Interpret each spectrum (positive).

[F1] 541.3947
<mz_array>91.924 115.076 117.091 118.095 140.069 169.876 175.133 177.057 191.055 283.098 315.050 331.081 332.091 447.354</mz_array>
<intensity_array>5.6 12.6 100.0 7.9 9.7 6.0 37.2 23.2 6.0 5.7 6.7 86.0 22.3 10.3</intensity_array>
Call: Likely PPG (9), CC(O)COC(C)COC(C)COC(C)COC(C)COC(C)COC(C)COC(C)COC(C)CO or a close isomer (C27H56O10, [M+H]+). Eluted at 4.2 min.

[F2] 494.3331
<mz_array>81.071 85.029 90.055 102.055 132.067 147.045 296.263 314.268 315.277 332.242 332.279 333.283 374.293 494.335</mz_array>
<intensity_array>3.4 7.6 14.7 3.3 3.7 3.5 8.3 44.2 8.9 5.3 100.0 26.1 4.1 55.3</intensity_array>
<annotation>"" "C4H5O2+" "C3H8NO2+" "" "" "" "" "C18H36NO3+" "" "C17H34NO5+" "C18H38NO4+" "" "" "precursor"</annotation>
Call: C24H48NO9+; most likely C24H47NO9 as [M+H]+. No structure assigned. Eluted at 4.2 min.

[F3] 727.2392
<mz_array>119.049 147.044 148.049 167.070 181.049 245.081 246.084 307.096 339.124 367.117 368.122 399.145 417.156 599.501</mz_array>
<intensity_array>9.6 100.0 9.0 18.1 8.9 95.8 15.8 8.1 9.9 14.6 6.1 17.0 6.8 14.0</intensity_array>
<annotation>"C8H7O+" "C9H7O2+" "" "C9H11O3+" "C9H9O4+" "C14H13O4+" "" "C19H15O4+" "C20H19O5+" "C21H19O6+" "" "C22H23O7+" "" ""</annotation>
Call: C40H39O13+; most likely C40H38O13 as [M+H]+. No structure assigned. Eluted at 4.2 min.
Candidates for C40H38O13 [M+H]+, with the chance of each: 0.10 COc1cc(C2OC(c3cc(OC)c(O)c(OC)c3)C(COC(=O)C=Cc3ccc(O)cc3)C2COC(=O)C=Cc2ccc(O)cc2)cc(C=O)c1O | 0.90 other

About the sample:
Organism or sample type: Zea mays with Bacillus subtilis
Acquired on: Q-Exactive
Preparation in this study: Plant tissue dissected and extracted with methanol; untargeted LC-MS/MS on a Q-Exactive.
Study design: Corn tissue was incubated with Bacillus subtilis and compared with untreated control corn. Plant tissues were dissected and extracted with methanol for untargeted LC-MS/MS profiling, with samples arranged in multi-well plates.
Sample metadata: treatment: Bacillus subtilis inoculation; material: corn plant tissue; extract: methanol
Project: Corn-Bacillus Interaction V
